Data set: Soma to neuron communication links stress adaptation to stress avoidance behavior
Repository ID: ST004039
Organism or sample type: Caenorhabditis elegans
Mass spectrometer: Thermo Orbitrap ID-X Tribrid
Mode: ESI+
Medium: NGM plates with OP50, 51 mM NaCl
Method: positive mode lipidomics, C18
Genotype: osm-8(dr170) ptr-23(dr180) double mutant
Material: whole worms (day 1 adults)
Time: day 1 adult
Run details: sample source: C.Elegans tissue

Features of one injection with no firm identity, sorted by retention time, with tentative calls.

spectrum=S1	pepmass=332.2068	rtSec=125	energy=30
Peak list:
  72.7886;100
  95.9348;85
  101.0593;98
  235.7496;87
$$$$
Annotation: Tentative composition C16H30NO6+. A better scan would help confirm this. Some main peaks are unassigned, so the spectrum may be mixed. The spectrum may be mixed.

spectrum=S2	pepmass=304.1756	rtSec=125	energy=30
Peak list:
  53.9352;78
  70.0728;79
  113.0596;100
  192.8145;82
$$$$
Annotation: Tentative composition C14H26NO6+. Some main peaks are unassigned, so the spectrum may be mixed.

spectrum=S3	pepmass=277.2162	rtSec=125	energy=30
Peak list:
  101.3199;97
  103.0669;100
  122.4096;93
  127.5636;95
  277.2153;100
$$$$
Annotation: Tentative composition C18H29O2+. This ion alone may not settle the call. Some main peaks are unassigned, so the spectrum may be mixed. The spectrum may be mixed.

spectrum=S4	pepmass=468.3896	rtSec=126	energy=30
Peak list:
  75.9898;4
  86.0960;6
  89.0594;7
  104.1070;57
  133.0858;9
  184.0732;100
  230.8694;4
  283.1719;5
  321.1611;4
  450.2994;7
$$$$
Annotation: Fragments with one fitting formula: 133.0858 C6H13O3+, 104.1070 C5H14NO+, 89.0594 C4H9O2+, 86.0960 C5H12N+. Possible markers: 104.1070 (choline). The spectrum may be mixed.

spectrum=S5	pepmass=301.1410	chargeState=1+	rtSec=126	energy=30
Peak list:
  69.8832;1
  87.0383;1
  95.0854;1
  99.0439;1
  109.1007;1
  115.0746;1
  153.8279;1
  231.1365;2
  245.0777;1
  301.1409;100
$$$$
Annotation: Tentative composition C16H22NaO4+.
Peak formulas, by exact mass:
- m/z 95.0854 C7H11+
- m/z 99.0439 C5H7O2+
- m/z 109.1007 C8H13+ loss of C8H9NaO4
- m/z 115.0746 C6H11O2+ loss of C10H11NaO2
- m/z 245.0777 C12H14NaO4+ loss of C4H8
- m/z 301.1409 C16H22NaO4+ (precursor)
Possible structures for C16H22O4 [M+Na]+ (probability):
- Dibutyl phthalate, CCCCOC(=O)c1ccccc1C(=O)OCCCC 26%
- other 74%

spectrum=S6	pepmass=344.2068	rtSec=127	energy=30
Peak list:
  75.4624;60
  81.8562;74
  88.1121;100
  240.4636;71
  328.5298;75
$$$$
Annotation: Tentative composition C17H30NO6+. This ion alone may not settle the call. Some main peaks are unassigned, so the spectrum may be mixed. The spectrum may be mixed.

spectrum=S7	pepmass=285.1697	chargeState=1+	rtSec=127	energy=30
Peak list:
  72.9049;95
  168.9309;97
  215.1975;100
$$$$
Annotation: Tentative composition C15H25O5+. A better scan would help confirm this. Some main peaks are unassigned, so the spectrum may be mixed.

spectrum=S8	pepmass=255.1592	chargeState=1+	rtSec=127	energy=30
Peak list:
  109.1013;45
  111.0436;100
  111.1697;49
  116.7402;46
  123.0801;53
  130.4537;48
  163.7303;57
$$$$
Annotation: Tentative composition C14H23O4+. Some main peaks are unassigned, so the spectrum may be mixed. The spectrum may be mixed.

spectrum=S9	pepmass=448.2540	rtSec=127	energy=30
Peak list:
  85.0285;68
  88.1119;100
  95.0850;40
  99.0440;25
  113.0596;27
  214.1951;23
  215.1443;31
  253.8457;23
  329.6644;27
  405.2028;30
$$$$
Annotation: Ion formula C21H38NO9+; adduct and structure open. A better scan would help confirm this. The spectrum may be mixed.
Peak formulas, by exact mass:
- m/z 85.0285 C4H5O2+
- m/z 88.1119 C5H14N+
- m/z 95.0850 C7H11+
- m/z 99.0440 C5H7O2+
- m/z 113.0596 C6H9O2+

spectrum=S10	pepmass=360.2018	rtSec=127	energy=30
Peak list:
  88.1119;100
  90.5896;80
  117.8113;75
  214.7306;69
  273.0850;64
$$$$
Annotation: Tentative composition C17H30NO7+. A better scan would help confirm this. Some main peaks are unassigned, so the spectrum may be mixed. The spectrum may be mixed.

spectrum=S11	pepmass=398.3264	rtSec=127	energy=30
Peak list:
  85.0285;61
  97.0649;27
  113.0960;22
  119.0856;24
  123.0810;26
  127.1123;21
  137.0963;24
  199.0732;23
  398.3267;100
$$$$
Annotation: Tentative composition C23H44NO4+. The spectrum may be mixed.
Peak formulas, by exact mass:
- m/z 85.0285 C4H5O2+
- m/z 97.0649 C6H9O+
- m/z 113.0960 C7H13O+
- m/z 119.0856 C9H11+
- m/z 123.0810 C8H11O+
- m/z 127.1123 C8H15O+
- m/z 137.0963 C9H13O+
- m/z 398.3267 C23H44NO4+ (precursor)

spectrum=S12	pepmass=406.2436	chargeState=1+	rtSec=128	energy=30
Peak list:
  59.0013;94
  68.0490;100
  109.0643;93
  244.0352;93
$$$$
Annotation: Tentative composition C19H36NO8+. A better scan would help confirm this.
Peak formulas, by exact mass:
- m/z 109.0643 C7H9O+

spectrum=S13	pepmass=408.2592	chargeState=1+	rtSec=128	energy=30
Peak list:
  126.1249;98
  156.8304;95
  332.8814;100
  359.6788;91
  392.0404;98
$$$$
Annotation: Tentative composition C19H38NO8+. A better scan would help confirm this. Some main peaks are unassigned, so the spectrum may be mixed. The spectrum may be mixed.

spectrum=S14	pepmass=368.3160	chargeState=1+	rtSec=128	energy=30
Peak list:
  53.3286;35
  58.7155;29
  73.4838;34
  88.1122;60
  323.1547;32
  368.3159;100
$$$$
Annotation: Ion formula C22H42NO3+; adduct and structure open. A better scan would help confirm this. The spectrum may be mixed.

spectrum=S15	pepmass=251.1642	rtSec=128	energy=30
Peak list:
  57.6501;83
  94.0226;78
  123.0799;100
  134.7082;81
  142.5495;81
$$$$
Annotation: Tentative composition C15H23O3+. A better scan would help confirm this. The spectrum may be mixed.

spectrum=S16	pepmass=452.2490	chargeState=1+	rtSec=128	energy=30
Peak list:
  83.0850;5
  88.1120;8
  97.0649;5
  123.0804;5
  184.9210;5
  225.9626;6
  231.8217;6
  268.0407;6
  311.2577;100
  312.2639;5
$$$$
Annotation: Tentative formulas, best first: C20H38NO10+ 0.74. If C20H38NO10+: fragment formulas: 311.2577 C19H35O3+, 123.0804 C8H11O+, 97.0649 C6H9O+, 83.0850 C6H11+. The spectrum may be mixed.

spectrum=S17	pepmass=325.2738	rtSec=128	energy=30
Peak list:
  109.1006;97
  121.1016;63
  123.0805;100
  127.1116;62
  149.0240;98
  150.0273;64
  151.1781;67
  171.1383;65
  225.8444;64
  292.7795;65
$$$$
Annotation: Tentative composition C20H37O3+. A better scan would help confirm this. The spectrum may be mixed.

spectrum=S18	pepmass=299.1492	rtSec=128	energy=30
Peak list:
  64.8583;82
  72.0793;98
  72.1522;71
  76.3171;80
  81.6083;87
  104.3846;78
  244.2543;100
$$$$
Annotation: Tentative composition C15H23O6+. This ion alone may not settle the call. Some main peaks are unassigned, so the spectrum may be mixed. The spectrum may be mixed.

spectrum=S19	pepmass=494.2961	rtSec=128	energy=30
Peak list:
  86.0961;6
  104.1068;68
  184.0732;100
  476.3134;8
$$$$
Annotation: Fragments with one fitting formula: 104.1068 C5H14NO+, 86.0961 C5H12N+. Possible markers: 104.1068 (choline). The spectrum may be mixed.

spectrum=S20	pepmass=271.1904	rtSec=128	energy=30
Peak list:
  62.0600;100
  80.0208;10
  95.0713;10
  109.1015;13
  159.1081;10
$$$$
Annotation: Tentative composition C15H27O4+. This ion alone may not settle the call. Some main peaks are unassigned, so the spectrum may be mixed. The spectrum may be mixed.

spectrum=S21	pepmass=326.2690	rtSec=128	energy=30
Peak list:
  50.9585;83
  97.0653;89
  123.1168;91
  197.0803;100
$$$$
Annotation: Tentative composition C19H36NO3+. Some main peaks are unassigned, so the spectrum may be mixed. The spectrum may be mixed.

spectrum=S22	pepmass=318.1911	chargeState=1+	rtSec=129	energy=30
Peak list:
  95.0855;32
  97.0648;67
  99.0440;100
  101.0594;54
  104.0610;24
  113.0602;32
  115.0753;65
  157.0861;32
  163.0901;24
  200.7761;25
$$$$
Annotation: Tentative composition C15H28NO6+.
Peak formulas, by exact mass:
- m/z 95.0855 C7H11+
- m/z 97.0648 C6H9O+
- m/z 99.0440 C5H7O2+
- m/z 101.0594 C5H9O2+
- m/z 104.0610 C8H8+•
- m/z 113.0602 C6H9O2+
- m/z 115.0753 C6H11O2+
- m/z 157.0861 C8H13O3+ loss of C7H15NO3

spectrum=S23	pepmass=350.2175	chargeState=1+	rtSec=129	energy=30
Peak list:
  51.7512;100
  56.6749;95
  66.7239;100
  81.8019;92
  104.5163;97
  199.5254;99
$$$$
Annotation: Ion formula C16H32NO7+; adduct and structure open. A better scan would help confirm this. Some main peaks are unassigned, so the spectrum may be mixed. The spectrum may be mixed.

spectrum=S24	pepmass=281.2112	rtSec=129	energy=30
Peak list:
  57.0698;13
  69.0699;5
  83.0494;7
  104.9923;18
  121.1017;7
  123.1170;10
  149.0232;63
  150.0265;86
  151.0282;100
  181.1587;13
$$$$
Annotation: Tentative composition C17H29O3+. This spectrum alone may not be enough to confirm it. Some main peaks are unassigned, so the spectrum may be mixed. The spectrum may be mixed.

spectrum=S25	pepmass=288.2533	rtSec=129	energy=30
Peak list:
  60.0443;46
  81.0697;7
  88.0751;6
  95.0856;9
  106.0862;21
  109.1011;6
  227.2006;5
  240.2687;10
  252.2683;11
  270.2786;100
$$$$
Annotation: Ion formula C16H34NO3+; adduct and structure open. Some main peaks are unassigned, so the spectrum may be mixed. The spectrum may be mixed.

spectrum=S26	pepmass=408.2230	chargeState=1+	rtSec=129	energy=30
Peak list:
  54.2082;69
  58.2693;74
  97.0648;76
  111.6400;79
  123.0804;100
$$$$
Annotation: Tentative composition C18H34NO9+. This ion alone may not settle the call. Some main peaks are unassigned, so the spectrum may be mixed. The spectrum may be mixed.

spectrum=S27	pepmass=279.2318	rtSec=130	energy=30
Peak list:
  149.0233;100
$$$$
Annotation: Ion formula C18H31O2+; adduct and structure open. A better scan would help confirm this. Some main peaks are unassigned, so the spectrum may be mixed. The spectrum may be mixed.

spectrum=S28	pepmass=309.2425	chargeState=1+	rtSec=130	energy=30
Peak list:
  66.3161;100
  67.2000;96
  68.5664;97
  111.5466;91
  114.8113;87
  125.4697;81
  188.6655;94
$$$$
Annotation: Tentative composition C19H33O3+. A better scan would help confirm this. Some main peaks are unassigned, so the spectrum may be mixed. The spectrum may be mixed.

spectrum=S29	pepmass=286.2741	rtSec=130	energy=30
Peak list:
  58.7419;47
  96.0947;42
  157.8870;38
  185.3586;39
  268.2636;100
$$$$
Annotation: Ion formula C17H36NO2+; adduct and structure open. The spectrum may be mixed.

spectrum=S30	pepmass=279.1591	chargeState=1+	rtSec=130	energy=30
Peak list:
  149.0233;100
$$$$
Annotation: Ion C16H23O4+, likely [M+H]+ of C16H22O4; structure open. Likely class: Benzene and substituted derivatives.
Peak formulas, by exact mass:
- m/z 149.0233 C8H5O3+ loss of C8H18O
Possible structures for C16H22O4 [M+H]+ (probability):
- Dibutyl phthalate, CCCCOC(=O)c1ccccc1C(=O)OCCCC 32%
- Butyl isobutyl phthalate, CCCCOC(=O)c1ccccc1C(=O)OCC(C)C 7%
- Octyl hydrogen phthalate, CCCCCCCCOC(=O)c1ccccc1C(=O)O 6%
- Diisobutyl phthalate, CC(C)COC(=O)c1ccccc1C(=O)OCC(C)C 4%
- other 51%

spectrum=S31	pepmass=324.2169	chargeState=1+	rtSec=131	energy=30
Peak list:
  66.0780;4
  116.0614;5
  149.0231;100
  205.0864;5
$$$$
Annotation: Tentative composition C18H30NO4+.
Peak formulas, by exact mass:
- m/z 149.0231 C8H5O3+ loss of C10H25NO

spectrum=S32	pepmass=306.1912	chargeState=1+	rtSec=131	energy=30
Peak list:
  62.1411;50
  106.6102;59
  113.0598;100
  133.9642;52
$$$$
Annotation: Tentative composition C14H28NO6+. A better scan would help confirm this. Some main peaks are unassigned, so the spectrum may be mixed.

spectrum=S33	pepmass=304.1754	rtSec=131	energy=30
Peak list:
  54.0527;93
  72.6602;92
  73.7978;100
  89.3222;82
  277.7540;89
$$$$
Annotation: Ion formula C14H26NO6+; adduct and structure open. A better scan would help confirm this. Some main peaks are unassigned, so the spectrum may be mixed.

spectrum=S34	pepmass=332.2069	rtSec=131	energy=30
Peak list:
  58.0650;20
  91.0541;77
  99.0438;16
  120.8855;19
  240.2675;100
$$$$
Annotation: Tentative composition C16H30NO6+. A better scan would help confirm this. The spectrum may be mixed.
